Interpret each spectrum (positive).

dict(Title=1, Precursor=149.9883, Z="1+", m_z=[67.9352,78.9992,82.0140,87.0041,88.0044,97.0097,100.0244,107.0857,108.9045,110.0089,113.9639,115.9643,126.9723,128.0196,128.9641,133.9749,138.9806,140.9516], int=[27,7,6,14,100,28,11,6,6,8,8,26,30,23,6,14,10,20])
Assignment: Unknown. tR 6.4 min.

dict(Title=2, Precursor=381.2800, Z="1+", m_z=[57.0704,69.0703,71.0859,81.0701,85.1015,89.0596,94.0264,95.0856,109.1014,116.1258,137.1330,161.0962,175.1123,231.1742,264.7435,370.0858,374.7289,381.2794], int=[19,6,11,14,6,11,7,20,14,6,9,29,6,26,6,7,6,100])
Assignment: By mass alone: 137.1330 C10H17+, 109.1014 C8H13+, 95.0856 C7H11+, 89.0596 C4H9O2+, 85.1015 C6H13+, 81.0701 C6H9+, 71.0859 C5H11+, 69.0703 C5H9+, 57.0704 C4H9+. Tentative formulas, best first: C26H37O2+, score 0.45. tR 6.4 min.

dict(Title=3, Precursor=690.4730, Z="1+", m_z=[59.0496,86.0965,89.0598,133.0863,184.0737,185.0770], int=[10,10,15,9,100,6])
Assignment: Tentative formulas, best first: C43H64NO6+, score 0.55; C36H69NO9P+, score 0.10. Assuming C43H64NO6+: fragments: 86.0965 C5H12N+, 59.0496 C3H7O+. tR 6.5 min.

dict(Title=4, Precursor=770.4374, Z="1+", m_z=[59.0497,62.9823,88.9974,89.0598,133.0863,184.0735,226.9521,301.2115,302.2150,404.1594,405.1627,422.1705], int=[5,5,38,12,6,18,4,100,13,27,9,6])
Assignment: By mass alone: 133.0863 C6H13O3+, 89.0598 C4H9O2+. tR 6.5 min.

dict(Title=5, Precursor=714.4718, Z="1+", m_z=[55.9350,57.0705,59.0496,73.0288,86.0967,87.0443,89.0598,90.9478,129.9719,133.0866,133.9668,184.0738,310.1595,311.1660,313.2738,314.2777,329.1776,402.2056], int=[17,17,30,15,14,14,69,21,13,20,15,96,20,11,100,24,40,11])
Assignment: By mass alone: 133.0866 C6H13O3+, 89.0598 C4H9O2+, 87.0443 C4H7O2+, 86.0967 C5H12N+, 73.0288 C3H5O2+, 59.0496 C3H7O+, 57.0705 C4H9+. tR 6.5 min.

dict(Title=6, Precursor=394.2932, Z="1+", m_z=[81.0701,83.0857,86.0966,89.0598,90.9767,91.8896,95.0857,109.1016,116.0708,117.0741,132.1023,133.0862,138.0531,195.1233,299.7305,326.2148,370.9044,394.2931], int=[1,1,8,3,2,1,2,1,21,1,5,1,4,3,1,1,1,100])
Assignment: Ion formula probably C21H41NNaO4+. This ion alone may not settle the call. Confidence 0.69. tR 6.6 min.
Fragment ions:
- 81.0701 C6H9+
- 83.0857 C6H11+
- 86.0966 C5H12N+
- 95.0857 C7H11+
- 109.1016 C8H13+
- 116.0708 C5H10NO2+
- 132.1023 C6H14NO2+
- 138.0531 C5H9NNaO2+
- 394.2931 C21H41NNaO4+ (precursor)

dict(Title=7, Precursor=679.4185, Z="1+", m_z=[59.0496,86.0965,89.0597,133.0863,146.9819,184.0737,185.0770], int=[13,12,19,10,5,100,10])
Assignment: By mass alone: 133.0863 C6H13O3+, 89.0597 C4H9O2+, 86.0965 C5H12N+, 59.0496 C3H7O+. tR 6.6 min.

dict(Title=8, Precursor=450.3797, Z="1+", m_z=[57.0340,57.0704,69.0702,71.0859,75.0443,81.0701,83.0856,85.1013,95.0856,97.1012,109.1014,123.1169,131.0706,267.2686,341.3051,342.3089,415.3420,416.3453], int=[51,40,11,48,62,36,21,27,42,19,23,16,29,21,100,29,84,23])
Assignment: [M+NH4]+ of C24H48O6; a weak lead is 3-(2,3-Dihydroxypropoxy)-2-hydroxypropyl stearate, CCCCCCCCCCCCCCCCCC(=O)OCC(O)COCC(O)CO or something close to it. Likely class: Glycerolipids. Confidence 0.53. tR 6.7 min.
Candidates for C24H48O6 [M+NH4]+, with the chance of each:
- 3-(2,3-Dihydroxypropoxy)-2-hydroxypropyl stearate, CCCCCCCCCCCCCCCCCC(=O)OCC(O)COCC(O)CO: 53%
- CCCCCCCCCCCCCCCCCC(=O)OC(CO)COCC(O)CO: 9%
- CC(C)CCCCCCCCCCCCCCC(=O)OCC(O)COCC(O)CO: 5%
- [2-(2,3-dihydroxypropoxy)-3-hydroxypropyl] octadecanoate, CCCCCCCCCCCCCCCCCC(=O)OCC(CO)OCC(O)CO: 3%
- none of these: 30%
Fragment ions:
- 57.0340 C3H5O+
- 57.0704 C4H9+
- 69.0702 C5H9+
- 71.0859 C5H11+
- 75.0443 C3H7O2+
- 81.0701 C6H9+
- 83.0856 C6H11+
- 85.1013 C6H13+
- 95.0856 C7H11+
- 97.1012 C7H13+
- 109.1014 C8H13+
- 123.1169 C9H15+
- 131.0706 C6H11O3+
- 341.3051 C21H41O3+
- 415.3420 C24H47O5+ (loss of H2O + NH3)

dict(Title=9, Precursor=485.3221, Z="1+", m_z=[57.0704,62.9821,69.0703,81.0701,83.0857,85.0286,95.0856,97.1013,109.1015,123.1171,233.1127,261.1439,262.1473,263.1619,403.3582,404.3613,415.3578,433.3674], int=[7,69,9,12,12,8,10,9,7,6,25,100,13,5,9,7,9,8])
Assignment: By mass alone: 123.1171 C9H15+, 109.1015 C8H13+, 97.1013 C7H13+, 95.0856 C7H11+, 85.0286 C4H5O2+, 83.0857 C6H11+, 81.0701 C6H9+, 69.0703 C5H9+, 57.0704 C4H9+. tR 6.9 min.

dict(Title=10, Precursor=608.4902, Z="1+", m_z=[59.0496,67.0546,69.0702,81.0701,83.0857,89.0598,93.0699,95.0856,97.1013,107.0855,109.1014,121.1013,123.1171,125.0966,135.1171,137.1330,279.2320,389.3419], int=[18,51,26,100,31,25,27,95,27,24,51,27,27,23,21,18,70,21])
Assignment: Tentative formulas, best first: C36H66NO6+, score 0.58. Top candidate: [M+NH4]+ of C36H62O6. Assuming C36H66NO6+: fragments: 389.3419 C26H45O2+, 279.2320 C18H31O2+, 137.1330 C10H17+, 135.1171 C10H15+, 125.0966 C8H13O+, 123.1171 C9H15+, 121.1013 C9H13+, 109.1014 C8H13+, 107.0855 C8H11+, 97.1013 C7H13+, 95.0856 C7H11+, 93.0699 C7H9+, 83.0857 C6H11+, 81.0701 C6H9+, 69.0702 C5H9+, 67.0546 C5H7+, 59.0496 C3H7O+. tR 6.9 min.

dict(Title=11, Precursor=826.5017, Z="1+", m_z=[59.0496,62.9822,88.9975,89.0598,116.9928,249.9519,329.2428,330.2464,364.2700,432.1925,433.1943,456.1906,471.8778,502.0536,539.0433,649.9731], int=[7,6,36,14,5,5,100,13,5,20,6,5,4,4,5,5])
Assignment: By mass alone: 89.0598 C4H9O2+, 59.0496 C3H7O+. tR 7.1 min.

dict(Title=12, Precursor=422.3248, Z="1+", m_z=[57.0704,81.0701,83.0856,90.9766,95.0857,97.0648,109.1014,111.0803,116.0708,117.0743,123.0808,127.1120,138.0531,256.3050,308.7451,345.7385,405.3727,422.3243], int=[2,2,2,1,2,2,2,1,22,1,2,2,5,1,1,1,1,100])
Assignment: By mass alone: 127.1120 C8H15O+, 123.0808 C8H11O+, 116.0708 C5H10NO2+, 111.0803 C7H11O+, 109.1014 C8H13+, 97.0648 C6H9O+, 95.0857 C7H11+, 83.0856 C6H11+, 81.0701 C6H9+, 57.0704 C4H9+. tR 7.1 min.

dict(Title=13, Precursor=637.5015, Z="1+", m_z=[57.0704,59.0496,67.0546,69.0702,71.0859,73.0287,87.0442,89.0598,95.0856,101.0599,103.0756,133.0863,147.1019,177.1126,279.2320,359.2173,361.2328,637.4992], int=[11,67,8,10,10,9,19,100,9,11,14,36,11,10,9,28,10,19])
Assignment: By mass alone: 147.1019 C7H15O3+, 133.0863 C6H13O3+, 103.0756 C5H11O2+, 101.0599 C5H9O2+, 95.0856 C7H11+, 89.0598 C4H9O2+, 87.0442 C4H7O2+, 73.0287 C3H5O2+, 71.0859 C5H11+, 69.0702 C5H9+, 67.0546 C5H7+, 59.0496 C3H7O+, 57.0704 C4H9+. tR 7.2 min.

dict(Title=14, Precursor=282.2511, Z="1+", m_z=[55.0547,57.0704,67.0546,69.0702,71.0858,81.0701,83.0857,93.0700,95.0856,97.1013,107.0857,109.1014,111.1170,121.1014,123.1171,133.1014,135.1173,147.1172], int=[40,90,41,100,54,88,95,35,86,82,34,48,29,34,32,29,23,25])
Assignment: Ion formula probably C18H33O2+. The selected precursor is its M+1 isotope peak. Confidence 0.62. tR 7.5 min.

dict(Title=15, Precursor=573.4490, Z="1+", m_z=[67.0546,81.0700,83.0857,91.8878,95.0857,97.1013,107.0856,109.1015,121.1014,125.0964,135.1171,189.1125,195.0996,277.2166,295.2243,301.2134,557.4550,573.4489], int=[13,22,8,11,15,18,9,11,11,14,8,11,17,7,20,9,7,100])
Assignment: By mass alone: 135.1171 C10H15+, 125.0964 C8H13O+, 121.1014 C9H13+, 109.1015 C8H13+, 107.0856 C8H11+, 97.1013 C7H13+, 95.0857 C7H11+, 83.0857 C6H11+, 81.0700 C6H9+, 67.0546 C5H7+. tR 7.6 min.

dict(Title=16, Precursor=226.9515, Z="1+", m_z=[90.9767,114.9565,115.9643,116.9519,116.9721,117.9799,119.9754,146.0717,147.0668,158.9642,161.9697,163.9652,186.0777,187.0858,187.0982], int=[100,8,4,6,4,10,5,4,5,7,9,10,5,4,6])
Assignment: Likely inorganic or metal-containing ion. Confidence 0.80. tR 7.9 min.

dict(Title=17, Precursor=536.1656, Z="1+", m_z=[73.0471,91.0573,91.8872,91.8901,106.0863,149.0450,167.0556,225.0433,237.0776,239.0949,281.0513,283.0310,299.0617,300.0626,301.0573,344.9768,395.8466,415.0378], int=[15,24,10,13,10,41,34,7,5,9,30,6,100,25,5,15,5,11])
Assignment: By mass alone: 149.0450 C5H9O5+, 106.0863 C4H12NO2+. tR 8.3 min.

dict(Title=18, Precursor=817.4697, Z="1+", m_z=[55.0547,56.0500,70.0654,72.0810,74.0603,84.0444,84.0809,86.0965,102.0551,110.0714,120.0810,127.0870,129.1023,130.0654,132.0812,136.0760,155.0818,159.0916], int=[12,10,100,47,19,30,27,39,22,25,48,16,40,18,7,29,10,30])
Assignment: By mass alone: 159.0916 C10H11N2+, 155.0818 C7H11N2O2+, 136.0760 C8H10NO+, 132.0812 C9H10N+, 130.0654 C9H8N+, 129.1023 C6H13N2O+, 127.0870 C6H11N2O+, 120.0810 C8H10N+, 110.0714 C5H8N3+, 102.0551 C4H8NO2+, 86.0965 C5H12N+, 84.0809 C5H10N+, 84.0444 C4H6NO+, 74.0603 C3H8NO+, 72.0810 C4H10N+, 70.0654 C4H8N+, 56.0500 C3H6N+, 55.0547 C4H7+. tR 8.5 min.

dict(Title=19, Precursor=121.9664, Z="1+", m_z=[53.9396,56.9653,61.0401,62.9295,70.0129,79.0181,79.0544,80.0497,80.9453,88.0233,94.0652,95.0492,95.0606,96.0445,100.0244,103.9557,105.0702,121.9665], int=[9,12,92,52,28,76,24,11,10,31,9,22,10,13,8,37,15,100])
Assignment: Losses from the precursor: H2O to 103.9557. tR 9.1 min.

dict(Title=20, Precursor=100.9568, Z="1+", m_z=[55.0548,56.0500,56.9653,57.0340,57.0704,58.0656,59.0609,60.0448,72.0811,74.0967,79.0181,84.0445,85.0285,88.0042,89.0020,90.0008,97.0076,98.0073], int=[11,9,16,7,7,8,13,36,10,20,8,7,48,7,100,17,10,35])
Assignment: Unknown. tR 9.2 min.

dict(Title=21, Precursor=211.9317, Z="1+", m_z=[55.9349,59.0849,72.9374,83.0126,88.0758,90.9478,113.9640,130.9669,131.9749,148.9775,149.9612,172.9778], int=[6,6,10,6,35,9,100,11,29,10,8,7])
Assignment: Likely inorganic or metal-containing ion. Confidence 0.80. tR 9.5 min.

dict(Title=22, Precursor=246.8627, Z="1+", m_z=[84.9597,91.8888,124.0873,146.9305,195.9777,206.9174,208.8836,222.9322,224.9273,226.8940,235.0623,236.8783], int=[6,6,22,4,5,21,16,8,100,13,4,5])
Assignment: Likely inorganic or metal-containing ion. Confidence 0.80. tR 9.8 min.

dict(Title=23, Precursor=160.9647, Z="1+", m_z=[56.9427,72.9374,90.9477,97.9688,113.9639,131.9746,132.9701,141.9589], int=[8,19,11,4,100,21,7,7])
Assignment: Likely inorganic or metal-containing ion. Confidence 0.80. tR 9.9 min.

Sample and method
Species: Homo sapiens
Acquired on: Q Exactive
Study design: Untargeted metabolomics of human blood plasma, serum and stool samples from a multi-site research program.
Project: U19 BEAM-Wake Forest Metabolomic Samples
